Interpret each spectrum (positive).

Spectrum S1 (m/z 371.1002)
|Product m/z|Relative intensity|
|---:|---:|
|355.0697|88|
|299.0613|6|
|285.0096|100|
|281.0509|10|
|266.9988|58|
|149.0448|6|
Likely siloxane background ion. A better scan would help confirm this. Estimated probability 0.93. Retention time: 11.1 min.

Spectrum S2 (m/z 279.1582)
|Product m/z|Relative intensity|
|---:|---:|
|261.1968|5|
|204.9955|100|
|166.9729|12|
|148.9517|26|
Ion formula probably C16H23O4+. Much of the strong signal is not assigned to this ion. Retention time: 11.7 min.

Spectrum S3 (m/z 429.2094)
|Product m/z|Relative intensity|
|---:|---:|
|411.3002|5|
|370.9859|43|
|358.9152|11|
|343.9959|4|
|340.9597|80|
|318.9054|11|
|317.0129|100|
Ion formula C20H38NaO4S2+; adduct and structure open. Another ion of the same compound would help confirm this. Much of the strong signal is not assigned to this ion. Retention time: 11.4 min.

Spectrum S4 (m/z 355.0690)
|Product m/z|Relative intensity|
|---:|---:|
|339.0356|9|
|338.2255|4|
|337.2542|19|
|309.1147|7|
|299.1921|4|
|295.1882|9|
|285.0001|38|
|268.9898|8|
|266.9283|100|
Likely siloxane background ion. A better scan would help confirm this. Estimated probability 0.93. Retention time: 11.0 min.

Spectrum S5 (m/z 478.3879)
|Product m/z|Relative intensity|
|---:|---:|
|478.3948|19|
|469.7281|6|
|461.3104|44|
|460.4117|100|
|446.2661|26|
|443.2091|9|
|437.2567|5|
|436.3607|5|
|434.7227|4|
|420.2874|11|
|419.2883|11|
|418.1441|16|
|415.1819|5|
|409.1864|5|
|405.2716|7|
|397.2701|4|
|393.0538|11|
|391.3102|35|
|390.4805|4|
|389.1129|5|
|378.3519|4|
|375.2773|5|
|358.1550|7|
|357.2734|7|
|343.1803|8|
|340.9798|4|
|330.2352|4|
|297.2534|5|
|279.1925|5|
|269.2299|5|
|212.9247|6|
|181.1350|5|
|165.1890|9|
Ion formula probably C29H52NO4+. A better scan would help confirm this. Much of the strong signal is not assigned to this ion. Retention time: 11.4 min.

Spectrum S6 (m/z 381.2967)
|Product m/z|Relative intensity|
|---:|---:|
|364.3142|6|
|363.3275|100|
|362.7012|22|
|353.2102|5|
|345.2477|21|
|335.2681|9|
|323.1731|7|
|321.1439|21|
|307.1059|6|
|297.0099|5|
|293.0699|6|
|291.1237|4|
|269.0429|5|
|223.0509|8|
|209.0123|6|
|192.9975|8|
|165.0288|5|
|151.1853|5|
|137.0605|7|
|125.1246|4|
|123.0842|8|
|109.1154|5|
Ion formula probably C21H42NaO4+. Another ion of the same compound would help confirm this. Much of the strong signal is not assigned to this ion. Retention time: 11.7 min.

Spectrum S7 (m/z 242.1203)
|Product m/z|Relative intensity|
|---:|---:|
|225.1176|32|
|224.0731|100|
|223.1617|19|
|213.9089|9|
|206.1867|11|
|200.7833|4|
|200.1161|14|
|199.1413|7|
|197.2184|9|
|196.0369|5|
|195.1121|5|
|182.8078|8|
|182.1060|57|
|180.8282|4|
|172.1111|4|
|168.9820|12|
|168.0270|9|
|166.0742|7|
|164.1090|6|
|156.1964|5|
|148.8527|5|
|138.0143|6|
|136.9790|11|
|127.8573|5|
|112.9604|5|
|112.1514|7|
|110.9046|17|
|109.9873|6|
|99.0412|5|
Ion formula probably C12H20NO2S+. A better scan would help confirm this. Much of the strong signal is not assigned to this ion. Retention time: 10.7 min.

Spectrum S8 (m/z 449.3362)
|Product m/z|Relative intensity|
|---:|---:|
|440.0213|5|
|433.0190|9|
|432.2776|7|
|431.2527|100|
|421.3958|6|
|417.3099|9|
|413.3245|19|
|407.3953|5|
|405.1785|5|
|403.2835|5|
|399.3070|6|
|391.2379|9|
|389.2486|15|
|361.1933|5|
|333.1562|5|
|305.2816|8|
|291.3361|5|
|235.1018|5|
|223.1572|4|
Ion formula probably C26H45N2O4+. A better scan would help confirm this. Much of the strong signal is not assigned to this ion. Retention time: 11.3 min.

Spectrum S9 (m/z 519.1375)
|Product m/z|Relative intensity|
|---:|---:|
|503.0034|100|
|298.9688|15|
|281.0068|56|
Likely siloxane background ion. A better scan would help confirm this. Estimated probability 0.93. Retention time: 11.1 min.

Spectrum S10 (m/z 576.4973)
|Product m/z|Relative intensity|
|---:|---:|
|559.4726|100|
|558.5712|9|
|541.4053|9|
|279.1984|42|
Ion formula probably C36H66NO4+. A better scan would help confirm this. Estimated probability 0.82. Retention time: 11.6 min.
Assigned peaks: 279.1984: C20H25N+•; 559.4726: C36H63O4+ (NH3 lost)

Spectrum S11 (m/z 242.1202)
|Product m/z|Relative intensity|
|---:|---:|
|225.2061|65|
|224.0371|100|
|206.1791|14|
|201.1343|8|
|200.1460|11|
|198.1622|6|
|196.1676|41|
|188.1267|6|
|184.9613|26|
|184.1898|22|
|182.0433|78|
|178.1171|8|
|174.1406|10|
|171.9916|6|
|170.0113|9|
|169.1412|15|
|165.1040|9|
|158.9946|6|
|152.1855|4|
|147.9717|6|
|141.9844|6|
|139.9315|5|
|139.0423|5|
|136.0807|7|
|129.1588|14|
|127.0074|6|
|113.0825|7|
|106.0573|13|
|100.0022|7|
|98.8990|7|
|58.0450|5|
Ion formula probably C12H20NO2S+. A better scan would help confirm this. Much of the strong signal is not assigned to this ion. Retention time: 11.5 min.

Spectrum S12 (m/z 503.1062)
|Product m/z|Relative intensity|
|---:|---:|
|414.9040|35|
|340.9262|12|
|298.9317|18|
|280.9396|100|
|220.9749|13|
Likely inorganic or metal-containing ion. Estimated probability 0.65. Retention time: 11.1 min.

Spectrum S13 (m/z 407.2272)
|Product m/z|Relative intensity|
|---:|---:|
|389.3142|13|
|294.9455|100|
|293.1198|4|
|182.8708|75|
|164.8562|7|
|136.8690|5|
Ion formula C20H39O4S2+; adduct and structure open. A better scan would help confirm this. Much of the strong signal is not assigned to this ion. Retention time: 11.4 min.

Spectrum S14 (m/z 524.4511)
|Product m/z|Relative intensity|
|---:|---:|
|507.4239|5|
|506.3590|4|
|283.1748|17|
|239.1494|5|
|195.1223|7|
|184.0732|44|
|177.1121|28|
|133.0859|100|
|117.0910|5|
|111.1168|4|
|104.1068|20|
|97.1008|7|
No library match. Formula: undetermined. By mass alone: 133.0859 C6H13O3+, 104.1068 C5H14NO+, 97.1008 C7H13+. Often a marker: 133.0859 (polyethylene glycol unit), 104.1068 (choline); isomers are possible. Retention time: 10.8 min.

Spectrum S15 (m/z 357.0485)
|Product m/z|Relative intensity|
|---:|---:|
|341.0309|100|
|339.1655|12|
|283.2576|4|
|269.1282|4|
Likely siloxane background ion. A better scan would help confirm this. Estimated probability 0.93. Retention time: 11.4 min.

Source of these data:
Organism: Homo sapiens
Mass spectrometer: LTQ Velos ETD
Preparation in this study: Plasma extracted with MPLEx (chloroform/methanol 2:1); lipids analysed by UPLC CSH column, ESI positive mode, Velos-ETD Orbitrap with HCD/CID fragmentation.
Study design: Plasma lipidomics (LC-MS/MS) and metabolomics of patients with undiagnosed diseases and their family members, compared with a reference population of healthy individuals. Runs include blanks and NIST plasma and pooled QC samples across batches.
Method: LC-MS/MS lipidomics, positive mode
Clinical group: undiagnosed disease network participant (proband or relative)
Material: blood plasma
Study: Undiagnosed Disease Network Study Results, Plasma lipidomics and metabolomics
